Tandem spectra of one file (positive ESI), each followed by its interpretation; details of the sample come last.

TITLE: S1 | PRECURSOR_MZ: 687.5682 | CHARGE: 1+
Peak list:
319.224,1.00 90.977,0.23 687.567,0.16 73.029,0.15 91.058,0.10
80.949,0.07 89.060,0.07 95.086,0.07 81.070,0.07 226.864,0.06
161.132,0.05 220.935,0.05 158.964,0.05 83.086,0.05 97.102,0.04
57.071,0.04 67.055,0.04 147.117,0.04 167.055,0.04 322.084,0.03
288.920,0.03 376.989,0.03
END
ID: Composition C45H76NaO3+; not identified further. RT 1525 s.

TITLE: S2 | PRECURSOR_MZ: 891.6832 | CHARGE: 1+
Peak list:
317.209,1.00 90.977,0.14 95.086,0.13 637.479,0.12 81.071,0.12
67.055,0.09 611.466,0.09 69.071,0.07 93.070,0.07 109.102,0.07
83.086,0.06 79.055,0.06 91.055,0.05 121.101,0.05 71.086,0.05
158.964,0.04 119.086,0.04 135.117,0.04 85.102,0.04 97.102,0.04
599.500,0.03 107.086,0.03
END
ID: By mass alone: 109.102 C8H13+, 95.086 C7H11+, 93.070 C7H9+, 83.086 C6H11+, 81.071 C6H9+, 79.055 C6H7+, 69.071 C5H9+, 67.055 C5H7+. RT 1531 s.

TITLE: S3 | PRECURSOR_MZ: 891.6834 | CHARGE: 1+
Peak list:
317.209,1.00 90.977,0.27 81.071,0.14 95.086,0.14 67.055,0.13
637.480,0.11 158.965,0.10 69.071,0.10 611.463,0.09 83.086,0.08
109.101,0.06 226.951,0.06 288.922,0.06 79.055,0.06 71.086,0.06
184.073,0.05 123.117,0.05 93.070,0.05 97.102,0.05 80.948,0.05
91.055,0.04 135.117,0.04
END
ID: By mass alone: 109.101 C8H13+, 95.086 C7H11+, 83.086 C6H11+, 81.071 C6H9+, 79.055 C6H7+, 71.086 C5H11+, 69.071 C5H9+, 67.055 C5H7+. RT 1535 s.

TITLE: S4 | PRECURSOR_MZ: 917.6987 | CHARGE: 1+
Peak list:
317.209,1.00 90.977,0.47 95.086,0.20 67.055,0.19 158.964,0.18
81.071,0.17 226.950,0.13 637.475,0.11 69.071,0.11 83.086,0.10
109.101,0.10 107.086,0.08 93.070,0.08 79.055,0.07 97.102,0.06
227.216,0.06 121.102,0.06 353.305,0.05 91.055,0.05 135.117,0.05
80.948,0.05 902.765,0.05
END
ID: Composition C57H98KO6+; not identified further. This ion alone may not settle the call. RT 1539 s.

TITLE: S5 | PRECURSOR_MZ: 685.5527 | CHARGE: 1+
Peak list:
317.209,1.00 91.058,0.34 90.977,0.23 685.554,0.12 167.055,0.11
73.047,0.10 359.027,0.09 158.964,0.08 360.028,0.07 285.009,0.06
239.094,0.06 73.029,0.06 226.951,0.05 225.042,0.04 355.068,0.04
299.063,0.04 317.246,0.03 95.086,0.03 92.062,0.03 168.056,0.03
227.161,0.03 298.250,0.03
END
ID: C45H74NaO3+; most likely C45H74O3 as [M+Na]+. No structure assigned. RT 1550 s.

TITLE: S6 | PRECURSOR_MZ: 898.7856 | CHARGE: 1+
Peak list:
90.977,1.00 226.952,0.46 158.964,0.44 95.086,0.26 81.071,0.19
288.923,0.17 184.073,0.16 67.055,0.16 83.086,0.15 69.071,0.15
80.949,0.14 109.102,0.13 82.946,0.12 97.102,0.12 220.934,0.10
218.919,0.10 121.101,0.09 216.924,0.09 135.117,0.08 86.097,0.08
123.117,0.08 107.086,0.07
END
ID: Ion formula probably C57H104NO6+. Some main peaks are unassigned, so the spectrum may be mixed. RT 1524 s.

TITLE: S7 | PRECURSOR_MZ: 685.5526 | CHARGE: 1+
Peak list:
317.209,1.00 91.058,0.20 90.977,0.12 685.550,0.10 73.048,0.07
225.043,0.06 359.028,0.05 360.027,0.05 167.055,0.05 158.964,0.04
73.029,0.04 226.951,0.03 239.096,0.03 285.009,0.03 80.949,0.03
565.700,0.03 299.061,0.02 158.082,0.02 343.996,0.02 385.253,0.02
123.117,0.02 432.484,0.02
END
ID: C45H74NaO3+; most likely C45H74O3 as [M+Na]+. No structure assigned. RT 1545 s.

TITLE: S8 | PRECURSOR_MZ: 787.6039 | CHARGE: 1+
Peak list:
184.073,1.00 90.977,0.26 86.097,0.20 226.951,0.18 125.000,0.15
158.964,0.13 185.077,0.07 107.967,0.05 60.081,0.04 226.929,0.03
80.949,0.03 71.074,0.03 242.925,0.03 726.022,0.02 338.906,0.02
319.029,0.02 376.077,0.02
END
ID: Composition C44H85NO8P+; not identified further. Class: Glycerophospholipids. What was isolated is the M+1 isotope of that ion. (p = 0.98). RT 1542 s.

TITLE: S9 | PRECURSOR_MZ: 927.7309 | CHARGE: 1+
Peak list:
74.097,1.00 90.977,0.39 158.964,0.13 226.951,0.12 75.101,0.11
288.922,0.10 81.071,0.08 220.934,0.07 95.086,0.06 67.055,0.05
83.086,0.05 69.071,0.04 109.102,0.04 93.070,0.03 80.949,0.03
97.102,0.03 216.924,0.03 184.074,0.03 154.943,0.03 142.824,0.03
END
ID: By mass alone: 95.086 C7H11+, 81.071 C6H9+, 74.097 C4H12N+, 67.055 C5H7+. RT 1542 s.

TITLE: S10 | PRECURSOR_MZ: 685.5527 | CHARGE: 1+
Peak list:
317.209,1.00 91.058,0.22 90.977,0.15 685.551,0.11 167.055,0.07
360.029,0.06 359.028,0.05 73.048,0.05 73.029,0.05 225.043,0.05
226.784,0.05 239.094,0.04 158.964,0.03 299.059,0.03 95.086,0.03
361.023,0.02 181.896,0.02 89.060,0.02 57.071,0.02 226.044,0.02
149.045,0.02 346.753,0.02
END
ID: C45H74NaO3+; most likely C45H74O3 as [M+Na]+. No structure assigned. RT 1537 s.

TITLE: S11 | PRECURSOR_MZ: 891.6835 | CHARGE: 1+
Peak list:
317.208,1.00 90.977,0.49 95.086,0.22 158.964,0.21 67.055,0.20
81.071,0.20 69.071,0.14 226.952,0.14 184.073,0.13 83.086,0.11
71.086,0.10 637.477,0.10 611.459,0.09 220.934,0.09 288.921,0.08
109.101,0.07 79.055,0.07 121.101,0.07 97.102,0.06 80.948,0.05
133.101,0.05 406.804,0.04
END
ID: By mass alone: 109.101 C8H13+, 97.102 C7H13+, 95.086 C7H11+, 83.086 C6H11+, 81.071 C6H9+, 79.055 C6H7+, 71.086 C5H11+, 69.071 C5H9+, 67.055 C5H7+. RT 1538 s.

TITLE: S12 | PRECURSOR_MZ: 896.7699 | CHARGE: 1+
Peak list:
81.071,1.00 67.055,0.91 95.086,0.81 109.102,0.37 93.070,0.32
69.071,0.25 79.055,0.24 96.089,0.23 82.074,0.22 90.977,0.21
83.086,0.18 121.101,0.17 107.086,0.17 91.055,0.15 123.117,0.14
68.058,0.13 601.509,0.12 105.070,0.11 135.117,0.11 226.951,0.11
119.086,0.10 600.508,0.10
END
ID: Ion formula probably C57H102NO6+. RT 1535 s.
Fragment ions: 601.509 C38H67NO4+• | 119.086 C9H11+ | 109.102 C8H13+ | 107.086 C8H11+ | 105.070 C8H9+ | 95.086 C7H11+ | 93.070 C7H9+ | 91.055 C7H7+ | 83.086 C6H11+ | 81.071 C6H9+ | 79.055 C6H7+ | 69.071 C5H9+ | 67.055 C5H7+

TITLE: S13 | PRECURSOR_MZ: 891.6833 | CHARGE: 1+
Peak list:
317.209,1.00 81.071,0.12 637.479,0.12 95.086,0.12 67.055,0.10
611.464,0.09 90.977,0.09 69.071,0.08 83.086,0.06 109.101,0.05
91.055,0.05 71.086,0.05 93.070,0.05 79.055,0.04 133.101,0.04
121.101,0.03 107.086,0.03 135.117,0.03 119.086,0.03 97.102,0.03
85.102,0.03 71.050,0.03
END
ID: By mass alone: 109.101 C8H13+, 95.086 C7H11+, 83.086 C6H11+, 81.071 C6H9+, 69.071 C5H9+, 67.055 C5H7+. RT 1527 s.

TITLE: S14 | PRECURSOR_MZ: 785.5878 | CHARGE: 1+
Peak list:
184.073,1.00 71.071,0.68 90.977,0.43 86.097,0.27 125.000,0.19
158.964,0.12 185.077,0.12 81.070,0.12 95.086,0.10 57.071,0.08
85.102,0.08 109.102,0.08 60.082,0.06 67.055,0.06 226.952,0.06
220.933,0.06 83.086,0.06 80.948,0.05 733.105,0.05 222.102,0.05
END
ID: By mass alone: 109.102 C8H13+, 95.086 C7H11+, 86.097 C5H12N+, 85.102 C6H13+, 83.086 C6H11+, 81.070 C6H9+, 67.055 C5H7+, 60.082 C3H10N+. RT 1529 s.

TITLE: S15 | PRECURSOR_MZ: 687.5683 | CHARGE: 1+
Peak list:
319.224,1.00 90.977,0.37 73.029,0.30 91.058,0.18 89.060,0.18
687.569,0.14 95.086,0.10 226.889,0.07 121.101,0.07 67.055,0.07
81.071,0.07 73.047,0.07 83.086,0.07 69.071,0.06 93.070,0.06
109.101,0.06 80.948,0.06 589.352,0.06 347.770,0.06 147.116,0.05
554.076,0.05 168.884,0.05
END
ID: Composition C45H76NaO3+; not identified further. RT 1529 s.

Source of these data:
Species named by the depositors: Homo sapiens
Instrument: Q Exactive Plus
Study: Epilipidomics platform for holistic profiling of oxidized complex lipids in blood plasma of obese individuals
